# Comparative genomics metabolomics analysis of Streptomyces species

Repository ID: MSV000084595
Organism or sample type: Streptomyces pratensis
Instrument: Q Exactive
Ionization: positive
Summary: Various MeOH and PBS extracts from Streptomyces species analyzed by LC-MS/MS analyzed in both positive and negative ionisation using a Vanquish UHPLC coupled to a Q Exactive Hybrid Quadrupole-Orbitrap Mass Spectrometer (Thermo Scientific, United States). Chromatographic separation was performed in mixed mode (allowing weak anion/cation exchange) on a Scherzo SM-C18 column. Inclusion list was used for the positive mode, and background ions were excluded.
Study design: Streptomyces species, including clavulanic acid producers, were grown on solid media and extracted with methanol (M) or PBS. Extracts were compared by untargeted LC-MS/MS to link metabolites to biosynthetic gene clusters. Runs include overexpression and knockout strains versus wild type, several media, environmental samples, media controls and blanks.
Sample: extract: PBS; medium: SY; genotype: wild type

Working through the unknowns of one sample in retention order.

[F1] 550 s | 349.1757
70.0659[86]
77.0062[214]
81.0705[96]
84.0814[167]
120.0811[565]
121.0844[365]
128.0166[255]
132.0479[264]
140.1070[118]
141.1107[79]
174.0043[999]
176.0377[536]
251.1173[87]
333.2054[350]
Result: Ion formula probably C18H25N2O5+. This scan alone may not settle the call.

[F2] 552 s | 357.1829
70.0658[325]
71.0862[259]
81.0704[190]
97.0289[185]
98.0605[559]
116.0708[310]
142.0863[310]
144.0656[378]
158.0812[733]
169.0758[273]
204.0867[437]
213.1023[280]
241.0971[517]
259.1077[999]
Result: Low-mass fragments fit 158.0812 C7H12NO3+, 144.0656 C6H10NO3+, 142.0863 C7H12NO2+, 116.0708 C5H10NO2+, 98.0605 C5H8NO+, 97.0289 C5H5O2+, 81.0704 C6H9+, 71.0862 C5H11+, 70.0658 C4H8N+. Formula: undetermined. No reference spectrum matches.

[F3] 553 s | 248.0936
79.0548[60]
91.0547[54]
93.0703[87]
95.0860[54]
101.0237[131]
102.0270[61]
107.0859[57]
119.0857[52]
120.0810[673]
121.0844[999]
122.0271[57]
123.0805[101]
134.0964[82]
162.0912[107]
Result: Low-mass fragments fit 134.0964 C9H12N+, 123.0805 C8H11O+, 120.0810 C8H10N+, 119.0857 C9H11+, 107.0859 C8H11+, 101.0237 C4H5O3+, 95.0860 C7H11+, 93.0703 C7H9+, 91.0547 C7H7+, 79.0548 C6H7+. Formula: undetermined. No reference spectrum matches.

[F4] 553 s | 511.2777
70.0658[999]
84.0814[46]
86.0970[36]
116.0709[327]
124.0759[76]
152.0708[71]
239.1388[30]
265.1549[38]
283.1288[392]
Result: Low-mass fragments fit 152.0708 C8H10NO2+, 124.0759 C7H10NO+, 116.0709 C5H10NO2+, 70.0658 C4H8N+. Ranked ion formulas (unconfirmed): C27H40N2NaO6+ (97% of fragment height). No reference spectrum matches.

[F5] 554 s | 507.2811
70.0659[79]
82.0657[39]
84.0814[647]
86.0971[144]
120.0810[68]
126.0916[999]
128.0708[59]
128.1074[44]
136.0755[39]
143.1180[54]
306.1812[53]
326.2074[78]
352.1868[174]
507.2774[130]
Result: Low-mass fragments fit 143.1180 C7H15N2O+, 128.0708 C6H10NO2+, 126.0916 C7H12NO+, 120.0810 C8H10N+, 86.0971 C5H12N+, 84.0814 C5H10N+. Ranked ion formulas (unconfirmed): C25H39N4O7+ (95% of fragment height). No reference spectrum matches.

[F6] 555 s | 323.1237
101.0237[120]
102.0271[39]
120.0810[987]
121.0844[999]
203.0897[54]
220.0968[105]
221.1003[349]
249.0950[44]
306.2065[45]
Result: The ion is C15H19N2O6+. This ion alone may not settle the call.

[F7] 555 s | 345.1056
81.0705[436] "C6H9+"
93.0704[283] "C7H9+"
95.0860[408] "C7H11+"
107.0859[238] "C8H11+"
126.0373[382]
128.0167[368]
130.0502[318] "C5H8NO3+"
162.0221[329]
172.0427[999]
198.0221[697]
216.0325[268]
245.0898[284] "C11H14N2NaO3+"
247.0949[530] "C12H16NaO4+"
287.2005[244]
Result: Ion C15H18N2NaO6+, likely [M+Na]+ of C15H18N2O6; structure open. This scan alone may not settle the call. Estimated probability 0.92.
Chance of each structure for C15H18N2O6 [M+Na]+: O=C(O)CCC(=O)NC(Cc1ccccc1)C(=O)NCC(=O)O (in silico) (0.17) | not listed (0.83)

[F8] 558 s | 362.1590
79.0549[219] "C6H7+"
81.0705[366] "C6H9+"
93.0704[318] "C7H9+"
95.0861[272] "C7H11+"
116.0709[314] "C5H10NO2+"
120.0811[237] "C8H10N+"
153.1274[206] "C10H17O+"
170.0448[999] "C7H8NO4+"
218.1176[204] "C13H16NO2+"
220.1228[258]
222.0762[243] "C11H12NO4+"
248.1281[787] "C14H18NO3+"
302.2476[643]
346.2061[219]
Result: Ion formula probably C19H24NO6+. This scan alone may not settle the call. Estimated probability 0.80.

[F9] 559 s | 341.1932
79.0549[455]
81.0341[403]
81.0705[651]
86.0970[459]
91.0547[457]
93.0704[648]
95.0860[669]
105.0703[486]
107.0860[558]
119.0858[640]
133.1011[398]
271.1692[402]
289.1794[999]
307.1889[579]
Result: Low-mass fragments fit 133.1011 C10H13+, 119.0858 C9H11+, 107.0860 C8H11+, 105.0703 C8H9+, 95.0860 C7H11+, 93.0704 C7H9+, 91.0547 C7H7+, 86.0970 C5H12N+, 81.0705 C6H9+, 81.0341 C5H5O+, 79.0549 C6H7+. Formula: undetermined. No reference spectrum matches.

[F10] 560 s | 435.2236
70.0658[133] "C4H8N+"
81.0705[130] "C6H9+"
84.0814[446] "C5H10N+"
87.0558[119] "C3H7N2O+"
97.1017[194] "C7H13+"
107.0859[124] "C8H11+"
120.0810[334] "C8H10N+"
121.0845[140]
124.0395[397] "C6H6NO2+"
125.0430[133]
125.0964[146] "C8H13O+"
162.0912[117] "C10H12NO+"
204.1748[999] "C14H22N+"
267.2067[700] "C15H27N2O2+"
Result: Ion C21H31N4O6+, likely [M+H]+ of C21H30N4O6; structure open. Likely class: Polypeptides. This scan alone may not settle the call. Estimated probability 0.92.

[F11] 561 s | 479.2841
70.0659[49] "C4H8N+"
84.0450[23]
84.0815[58] "C5H10N+"
86.0970[39] "C5H12N+"
120.0811[35] "C8H10N+"
165.1000[467] "C7H14N2NaO+"
166.0840[206] "C7H13NNaO2+"
196.0947[90] "C8H15NNaO3+"
211.1055[282] "C8H16N2NaO3+"
320.1309[23]
320.1942[91] "C15H27N3NaO3+"
348.1895[35] "C16H27N3NaO4+"
366.2001[657] "C16H29N3NaO5+"
479.2848[999] "C22H40N4NaO6+ precursor"
Result: Ion formula probably C22H40N4NaO6+. Estimated probability 0.59.

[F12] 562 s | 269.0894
79.0549[74] "C6H7+"
81.0705[110] "C6H9+"
86.0970[75]
91.0547[62] "C7H7+"
93.0704[98] "C7H9+"
95.0860[99] "C7H11+"
107.0859[76] "C8H11+"
121.1014[64] "C9H13+"
131.0858[62] "C10H11+"
133.1013[68] "C10H13+"
149.0961[61] "C10H13O+"
233.1534[69]
251.1249[116]
269.0898[999] "C13H14N2NaO3+ precursor"
Result: Ion formula probably C13H14N2NaO3+. This ion alone may not settle the call. Estimated probability 0.54.

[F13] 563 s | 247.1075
71.0861[725] "C5H11+"
79.0548[803] "C6H7+"
81.0704[651] "C6H9+"
91.0547[838] "C7H7+"
93.0703[999] "C7H9+"
95.0859[571] "C7H11+"
99.0808[798] "C6H11O+"
105.0702[702] "C8H9+"
107.0858[818] "C8H11+"
119.0857[801] "C9H11+"
121.1013[594] "C9H13+"
133.1012[982] "C10H13+"
135.0804[548] "C9H11O+"
147.1167[543] "C11H15+"
Result: Ion formula probably C13H15N2O3+. This ion alone may not settle the call. Estimated probability 0.63.

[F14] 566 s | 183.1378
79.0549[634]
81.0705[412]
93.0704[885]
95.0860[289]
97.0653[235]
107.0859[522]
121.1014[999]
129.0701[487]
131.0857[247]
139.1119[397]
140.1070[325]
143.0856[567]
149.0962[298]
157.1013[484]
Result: Low-mass fragments fit 140.1070 C8H14NO+, 139.1119 C9H15O+, 121.1014 C9H13+, 107.0859 C8H11+, 97.0653 C6H9O+, 95.0860 C7H11+, 93.0704 C7H9+, 81.0705 C6H9+, 79.0549 C6H7+. Formula: undetermined. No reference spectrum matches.

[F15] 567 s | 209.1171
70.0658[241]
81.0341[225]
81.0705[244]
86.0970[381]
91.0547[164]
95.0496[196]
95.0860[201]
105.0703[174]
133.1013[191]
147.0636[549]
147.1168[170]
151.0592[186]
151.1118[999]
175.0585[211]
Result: Low-mass fragments fit 151.1118 C10H15O+, 147.1168 C11H15+, 133.1013 C10H13+, 105.0703 C8H9+, 95.0860 C7H11+, 95.0496 C6H7O+, 91.0547 C7H7+, 86.0970 C5H12N+, 81.0705 C6H9+, 81.0341 C5H5O+, 70.0658 C4H8N+. Formula: undetermined. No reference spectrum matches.

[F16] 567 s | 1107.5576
85.0290[888] "C4H5O2+"
95.0860[610] "C7H11+"
97.0289[580] "C5H5O2+"
109.1016[467] "C8H13+"
127.0392[407] "C6H7O3+"
141.0182[999] "C6H5O4+"
145.0496[505] "C6H9O4+"
163.0601[404] "C6H11O5+"
421.3466[602] "C30H45O+"
422.3499[711]
423.3538[490]
439.3572[614] "C30H47O2+"
440.3605[667]
441.3635[454]
Result: [M+H]+ of C53H86O24; a weak lead is CC1(C)CC2C3=CCC4C5(C)CCC(OC6OC(C(=O)O)C(O)C(O)C6OC6OC(CO)C(O)C(O)C6OC6OC(CO)C(O)C(O)C6O)C(C)(CO)C5CCC4(C)C3(C)CCC2(C)C(OC2OCC(O)C(O)C2O)C1O or something close to it. Likely class: Prenol lipids. Estimated probability 0.53.
Chance of each structure for C53H86O24 [M+H]+: Soyasaponin A2, CC1(C)CC2C3=CCC4C5(C)CCC(OC6OC(C(=O)O)C(O)C(O)C6OC6OC(CO)C(O)C(O)C6O)C(C)(CO)C5CCC4(C)C3(C)CCC2(C)C(OC2OCC(O)C(OC3OC(CO)C(O)C(O)C3O)C2O)C1O (0.30) | CC1(C)CC2C3=CCC4C5(C)CCC(OC6OC(C(=O)O)C(O)C(O)C6OC6OC(CO)C(O)C(O)C6O)C(C)(CO)C5CCC4(C)C3(C)CCC2(C)C(OC2OCC(O)C(O)C2OC2OC(CO)C(O)C(O)C2O)C1O (0.12) | CC1(C)CC2C3=CCC4C5(C)CCC(OC6OC(C(=O)O)C(O)C(O)C6OC6OC(CO)C(O)C(O)C6OC6OC(CO)C(O)C(O)C6O)C(C)(CO)C5CCC4(C)C3(C)CCC2(C)C(OC2OCC(O)C(O)C2O)C1O (0.06) | CC1(C)CC(O)C2(CO)C(O)CC3(C)C(=CCC4C5(C)CCC(OC6OC(C(=O)O)C(O)C(OC7OCC(O)C(O)C7OC7OC(CO)C(O)C(O)C7O)C6OC6OC(CO)C(O)C(O)C6O)C(C)(C)C5CCC43C)C2C1 (0.06) | not listed (0.46)

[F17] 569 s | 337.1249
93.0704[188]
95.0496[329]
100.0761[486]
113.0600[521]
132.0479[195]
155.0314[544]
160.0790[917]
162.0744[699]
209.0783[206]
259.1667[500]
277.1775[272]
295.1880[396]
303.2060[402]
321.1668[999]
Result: Low-mass fragments fit 113.0600 C6H9O2+, 100.0761 C5H10NO+, 95.0496 C6H7O+, 93.0704 C7H9+. Formula: undetermined. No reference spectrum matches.

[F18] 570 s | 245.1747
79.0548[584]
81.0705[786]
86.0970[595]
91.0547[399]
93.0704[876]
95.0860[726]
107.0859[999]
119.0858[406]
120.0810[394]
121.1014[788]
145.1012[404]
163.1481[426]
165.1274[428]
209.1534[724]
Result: Neutral losses: 2 H2O to 209.1534. Low-mass fragments fit 120.0810 C8H10N+, 95.0860 C7H11+, 86.0970 C5H12N+, 81.0705 C6H9+. Formula: undetermined. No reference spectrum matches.

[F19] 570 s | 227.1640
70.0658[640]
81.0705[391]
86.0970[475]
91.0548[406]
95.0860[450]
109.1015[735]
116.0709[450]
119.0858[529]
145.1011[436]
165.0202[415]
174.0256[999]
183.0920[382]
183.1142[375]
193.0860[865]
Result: Low-mass fragments fit 109.1015 C8H13+, 95.0860 C7H11+, 81.0705 C6H9+. Formula: undetermined. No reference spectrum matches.

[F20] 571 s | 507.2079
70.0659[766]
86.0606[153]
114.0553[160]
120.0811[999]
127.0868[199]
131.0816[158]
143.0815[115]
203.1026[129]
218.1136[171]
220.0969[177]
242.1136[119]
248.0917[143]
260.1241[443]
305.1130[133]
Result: Low-mass fragments fit 143.0815 C6H11N2O2+, 131.0816 C5H11N2O2+, 127.0868 C6H11N2O+, 120.0811 C8H10N+, 114.0553 C5H8NO2+, 86.0606 C4H8NO+. Ranked ion formulas (unconfirmed): C23H31N4O9+ (86% of fragment height). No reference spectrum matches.

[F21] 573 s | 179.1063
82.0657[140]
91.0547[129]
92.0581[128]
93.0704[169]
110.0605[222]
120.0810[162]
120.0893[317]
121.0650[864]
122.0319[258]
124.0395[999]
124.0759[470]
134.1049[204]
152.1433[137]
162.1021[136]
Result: Low-mass fragments fit 124.0759 C7H10NO+, 121.0650 C8H9O+, 120.0810 C8H10N+, 110.0605 C6H8NO+, 93.0704 C7H9+, 91.0547 C7H7+. Formula: undetermined. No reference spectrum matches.

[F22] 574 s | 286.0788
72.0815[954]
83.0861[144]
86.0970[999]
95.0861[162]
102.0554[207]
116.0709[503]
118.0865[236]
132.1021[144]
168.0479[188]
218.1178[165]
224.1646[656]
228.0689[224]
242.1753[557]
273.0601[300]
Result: Low-mass fragments fit 132.1021 C6H14NO2+, 118.0865 C5H12NO2+, 116.0709 C5H10NO2+, 102.0554 C4H8NO2+, 95.0861 C7H11+, 83.0861 C6H11+, 72.0815 C4H10N+. Formula: undetermined. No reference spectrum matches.

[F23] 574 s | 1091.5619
71.0498[355] "C4H7O+"
85.0290[999] "C4H5O2+"
95.0859[535] "C7H11+"
107.0859[297] "C8H11+"
109.1017[373] "C8H13+"
119.0858[277] "C9H11+"
121.1013[300] "C9H13+"
141.0182[657] "C6H5O4+"
421.3465[428] "C30H45O+"
422.3498[517]
423.3535[358]
439.3575[516] "C30H47O2+"
440.3614[542]
441.3633[351]
Result: [M+H]+ of C53H86O23; a weak lead is Kudzusaponin SA3, CC1OC(OC2C(OC3C(OC4CCC5(C)C(CCC6(C)C5CC=C5C7CC(C)(C)C(O)C(OC8OCC(O)C(O)C8O)C7(C)CCC56C)C4(C)CO)OC(C(=O)O)C(O)C3O)OC(CO)C(O)C2O)C(O)C(O)C1O or something close to it. Likely class: Prenol lipids. Estimated probability 0.52.
Chance of each structure for C53H86O23 [M+H]+: Kudzusaponin SA3, CC1OC(OC2C(OC3C(OC4CCC5(C)C(CCC6(C)C5CC=C5C7CC(C)(C)C(O)C(OC8OCC(O)C(O)C8O)C7(C)CCC56C)C4(C)CO)OC(C(=O)O)C(O)C3O)OC(CO)C(O)C2O)C(O)C(O)C1O (0.11) | CC1OC(OC2C(OC3C(OC4CCC5(C)C(CCC6(C)C5CC=C5C7CC(C)(CO)CC(O)C7(C)CCC56C)C4(C)CO)OC(C(=O)O)C(O)C3O)OC(CO)C(O)C2OC2OCC(O)C(O)C2O)C(O)C(O)C1O (0.04) | not listed (0.85)

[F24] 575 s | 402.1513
70.0658[80] "C4H8N+"
72.0815[95] "C4H10N+"
81.0705[64] "C6H9+"
84.0450[87] "C4H6NO+"
86.0970[215] "C5H12N+"
88.0399[52] "C3H6NO2+"
93.0705[48] "C7H9+"
95.0862[67] "C7H11+"
116.0708[54] "C5H10NO2+"
130.0502[61] "C5H8NO3+"
178.0840[49] "C8H13NNaO2+"
219.0627[53] "C10H12NaO4+"
222.0738[474] "C9H13NNaO4+"
402.1537[999] "C19H25NNaO7+ precursor"
Result: Ion formula probably C19H25NNaO7+. This ion alone may not settle the call. Estimated probability 0.74.

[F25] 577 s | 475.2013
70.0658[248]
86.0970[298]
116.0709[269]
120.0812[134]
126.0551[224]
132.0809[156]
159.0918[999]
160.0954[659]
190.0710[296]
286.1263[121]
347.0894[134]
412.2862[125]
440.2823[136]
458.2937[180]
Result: Low-mass fragments fit 159.0918 C10H11N2+, 132.0809 C9H10N+, 126.0551 C6H8NO2+, 120.0812 C8H10N+, 116.0709 C5H10NO2+, 86.0970 C5H12N+, 70.0658 C4H8N+. Ranked ion formulas (unconfirmed): C23H31N4O5S+ (83% of fragment height). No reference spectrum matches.

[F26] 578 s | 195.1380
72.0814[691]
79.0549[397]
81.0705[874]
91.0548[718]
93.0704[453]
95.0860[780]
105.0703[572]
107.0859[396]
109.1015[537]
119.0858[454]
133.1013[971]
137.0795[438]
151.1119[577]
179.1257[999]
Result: Low-mass fragments fit 151.1119 C10H15O+, 133.1013 C10H13+, 119.0858 C9H11+, 109.1015 C8H13+, 107.0859 C8H11+, 105.0703 C8H9+, 95.0860 C7H11+, 93.0704 C7H9+, 91.0548 C7H7+, 81.0705 C6H9+, 79.0549 C6H7+, 72.0814 C4H10N+. Formula: undetermined. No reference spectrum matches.

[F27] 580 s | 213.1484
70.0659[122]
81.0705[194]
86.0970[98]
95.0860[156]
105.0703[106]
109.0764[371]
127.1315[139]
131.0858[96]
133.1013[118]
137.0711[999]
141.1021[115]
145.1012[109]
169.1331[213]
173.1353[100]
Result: Low-mass fragments fit 141.1021 C7H13N2O+, 95.0860 C7H11+, 81.0705 C6H9+. Formula: undetermined. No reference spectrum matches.

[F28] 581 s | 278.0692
81.0705[122] "C6H9+"
83.0133[86] "C4H3O2+"
84.0814[104] "C5H10N+"
93.0704[80] "C7H9+"
95.0860[137] "C7H11+"
120.0811[222] "C8H10N+"
144.0196[100]
161.0464[109]
178.0533[118] "C6H12NO3S+"
179.0558[168] "C6H11O6+"
179.0704[84] "C10H11O3+"
218.1903[90]
219.0570[999]
261.1469[170]
Result: Ion formula probably C10H16NO6S+. Estimated probability 0.59.

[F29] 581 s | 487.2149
70.0658[53] "C4H8N+"
72.0815[33] "C4H10N+"
84.0450[28] "C4H6NO+"
84.0813[31] "C5H10N+"
86.0970[107] "C5H12N+"
95.0859[36] "C7H11+"
107.0856[26] "C8H11+"
116.0711[42] "C5H10NO2+"
173.0716[29] "C10H9N2O+"
311.1842[216] "C16H24N4NaO+"
312.1683[77] "C16H23N3NaO2+"
399.2006[256] "C19H28N4NaO4+"
400.1844[82] "C19H27N3NaO5+"
487.2151[999] "C22H32N4NaO7+ precursor"
Result: Ion formula probably C22H32N4NaO7+. Estimated probability 0.58.
